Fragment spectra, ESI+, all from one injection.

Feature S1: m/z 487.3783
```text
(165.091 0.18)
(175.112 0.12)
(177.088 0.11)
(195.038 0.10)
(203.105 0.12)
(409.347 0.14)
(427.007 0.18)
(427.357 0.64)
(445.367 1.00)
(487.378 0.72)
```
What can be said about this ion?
Ion formula probably C31H51O4+. This scan alone may not settle the call. (p = 0.70). Retention 580 s.
Peaks:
  487.378 C31H51O4+ (precursor)
  445.367 C29H49O3+
  427.357 C29H47O2+
  409.347 C29H45O+
  175.112 C12H15O+
  165.091 C10H13O2+

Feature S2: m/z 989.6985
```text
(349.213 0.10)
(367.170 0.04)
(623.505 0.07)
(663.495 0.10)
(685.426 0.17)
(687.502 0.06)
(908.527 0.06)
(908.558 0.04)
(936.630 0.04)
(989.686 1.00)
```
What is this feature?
Ion formula probably C63H98KO6+. Retention 597 s.
Peaks:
  687.502 C45H67O5+
  685.426 C42H62KO5+
  367.170 C26H23O2+
  349.213 C19H34KO3+

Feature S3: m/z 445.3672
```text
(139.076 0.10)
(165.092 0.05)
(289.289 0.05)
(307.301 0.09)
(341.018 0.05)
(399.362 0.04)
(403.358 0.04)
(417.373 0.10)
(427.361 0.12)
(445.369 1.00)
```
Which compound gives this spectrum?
The ion is C29H49O3+. (p = 0.98). Retention 608 s.
Peaks:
  445.369 C29H49O3+ (precursor)
  417.373 C28H49O2+
  403.358 C27H47O2+
  399.362 C28H47O+
  307.301 C21H39O+
  289.289 C21H37+
  165.092 C10H13O2+
  139.076 C8H11O2+

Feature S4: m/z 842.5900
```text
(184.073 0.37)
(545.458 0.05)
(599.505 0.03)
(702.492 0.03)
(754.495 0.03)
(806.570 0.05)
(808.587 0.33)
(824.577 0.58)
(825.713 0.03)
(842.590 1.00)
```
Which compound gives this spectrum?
Ion formula probably C46H85NO10P+. This scan alone may not settle the call. (p = 0.77). Retention 572 s.
Peaks:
  842.590 C46H85NO10P+ (precursor)
  824.577 C46H83NO9P+
  806.570 C46H81NO8P+
  599.505 C39H67O4+
  545.458 C35H61O4+
  184.073 C5H15NO4P+

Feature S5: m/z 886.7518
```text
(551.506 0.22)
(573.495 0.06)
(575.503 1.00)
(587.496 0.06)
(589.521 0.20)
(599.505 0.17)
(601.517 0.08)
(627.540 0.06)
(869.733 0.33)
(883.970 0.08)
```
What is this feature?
Ion formula probably C55H100NO7+. Retention 589 s.
Peaks:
  627.540 C41H71O4+
  601.517 C39H69O4+
  599.505 C39H67O4+
  589.521 C38H69O4+
  575.503 C37H67O4+
  551.506 C35H67O4+

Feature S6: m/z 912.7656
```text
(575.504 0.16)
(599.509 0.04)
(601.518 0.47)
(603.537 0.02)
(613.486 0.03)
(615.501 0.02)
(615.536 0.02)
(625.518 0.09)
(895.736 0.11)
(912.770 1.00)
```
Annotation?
Ion formula probably C57H102NO7+. Retention 591 s.
Peaks:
  912.770 C57H102NO7+ (precursor)
  895.736 C57H99O7+
  625.518 C41H69O4+
  615.501 C39H67O5+
  613.486 C39H65O5+
  603.537 C39H71O4+
  601.518 C39H69O4+
  575.504 C37H67O4+

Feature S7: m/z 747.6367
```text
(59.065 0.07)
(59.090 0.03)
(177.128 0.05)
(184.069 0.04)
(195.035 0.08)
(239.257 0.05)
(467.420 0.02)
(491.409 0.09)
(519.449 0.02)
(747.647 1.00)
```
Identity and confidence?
Ion formula probably C42H88N2O6P+. Retention 573 s.

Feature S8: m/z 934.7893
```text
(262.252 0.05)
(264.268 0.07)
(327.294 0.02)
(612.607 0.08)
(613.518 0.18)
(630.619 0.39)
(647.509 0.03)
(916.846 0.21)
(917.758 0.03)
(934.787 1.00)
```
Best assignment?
Ion formula probably C60H104NO6+. (p = 0.89). Retention 617 s.
Peaks:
  934.787 C60H104NO6+ (precursor)
  917.758 C60H101O6+
  630.619 C42H80NO2+
  613.518 C40H69O4+
  612.607 C42H78NO+
  264.268 C18H34N+
  262.252 C18H32N+

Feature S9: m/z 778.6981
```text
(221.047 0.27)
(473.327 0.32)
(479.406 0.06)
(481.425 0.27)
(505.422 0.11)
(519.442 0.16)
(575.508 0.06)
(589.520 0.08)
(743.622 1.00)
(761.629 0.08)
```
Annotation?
The ion is C48H92NO6+. Retention 586 s.

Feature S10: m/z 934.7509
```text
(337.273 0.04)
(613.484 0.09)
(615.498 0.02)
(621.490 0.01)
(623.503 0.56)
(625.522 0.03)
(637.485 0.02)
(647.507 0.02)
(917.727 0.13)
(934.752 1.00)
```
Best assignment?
C59H100NO7+; most likely C59H96O7 as [M+NH4]+. No structure assigned. Class: Glycerolipids. (p = 0.88). Retention 575 s.
Peaks:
  934.752 C59H100NO7+ (precursor)
  917.727 C59H97O7+
  625.522 C41H69O4+
  623.503 C41H67O4+
  613.484 C39H65O5+
  337.273 C21H37O3+

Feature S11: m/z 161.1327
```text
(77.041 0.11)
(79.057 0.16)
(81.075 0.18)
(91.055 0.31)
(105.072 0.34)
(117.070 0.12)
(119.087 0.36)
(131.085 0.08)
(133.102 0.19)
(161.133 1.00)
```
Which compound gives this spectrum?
The ion is C12H17+. This scan alone may not settle the call. Retention 633 s.

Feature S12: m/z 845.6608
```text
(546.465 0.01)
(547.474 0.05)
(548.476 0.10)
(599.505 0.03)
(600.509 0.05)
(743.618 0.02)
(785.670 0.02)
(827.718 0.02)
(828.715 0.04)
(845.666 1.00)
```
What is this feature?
Ion formula probably C53H90NaO6+. Retention 578 s.
Peaks:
  845.666 C53H90NaO6+ (precursor)
  785.670 C50H89O6+

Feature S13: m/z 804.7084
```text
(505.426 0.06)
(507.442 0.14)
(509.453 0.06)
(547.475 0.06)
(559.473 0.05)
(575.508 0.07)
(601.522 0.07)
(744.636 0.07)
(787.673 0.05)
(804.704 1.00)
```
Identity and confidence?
The ion is C50H94NO6+. Class: Glycerolipids. This scan alone may not settle the call. (p = 0.96). Retention 589 s.
Peaks:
  804.704 C50H94NO6+ (precursor)
  601.522 C39H69O4+
  575.508 C37H67O4+
  559.473 C36H63O4+
  547.475 C35H63O4+
  507.442 C32H59O4+
  505.426 C32H57O4+

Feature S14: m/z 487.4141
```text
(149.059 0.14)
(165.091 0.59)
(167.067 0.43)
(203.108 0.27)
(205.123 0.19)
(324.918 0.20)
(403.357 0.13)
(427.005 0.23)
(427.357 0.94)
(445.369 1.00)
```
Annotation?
Ion formula probably C32H55O3+. (p = 0.80). Retention 593 s.
Candidates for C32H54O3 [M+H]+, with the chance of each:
  C=CCOCc1c(O)c(C)c(C)c2c1CCC(C)(CCCC(C)CCCC(C)CCCC(C)C)O2 0.21
  Cc1c(C)c2c(c(C)c1OCC1CO1)CCC(C)(CCCC(C)CCCC(C)CCCC(C)C)O2 0.19
  Cc1c(C)c2c(c(C)c1O)CC(CC1CO1)C(C)(CCCC(C)CCCC(C)CCCC(C)C)O2 0.08
  Cc1c(C)c2c(c(C)c1O)CC(OC1CC1)C(C)(CCCC(C)CCCC(C)CCCC(C)C)O2 0.06
  other 0.46
Peaks:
  445.369 C29H49O3+
  427.357 C29H47O2+
  403.357 C27H47O2+
  205.123 C13H17O2+
  203.108 C13H15O2+
  165.091 C10H13O2+

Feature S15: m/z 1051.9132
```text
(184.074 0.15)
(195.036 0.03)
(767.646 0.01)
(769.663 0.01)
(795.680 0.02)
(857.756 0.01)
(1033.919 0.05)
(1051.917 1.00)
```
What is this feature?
Ion formula probably C63H124N2O7P+. Retention 605 s.
Peaks:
  1051.917 C63H124N2O7P+ (precursor)
  767.646 C45H88N2O5P+
  184.074 C5H15NO4P+

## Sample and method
Organism listed for the study: Homo sapiens/Rattus norvegicus
Sample: method: QTOF positive mode
Study: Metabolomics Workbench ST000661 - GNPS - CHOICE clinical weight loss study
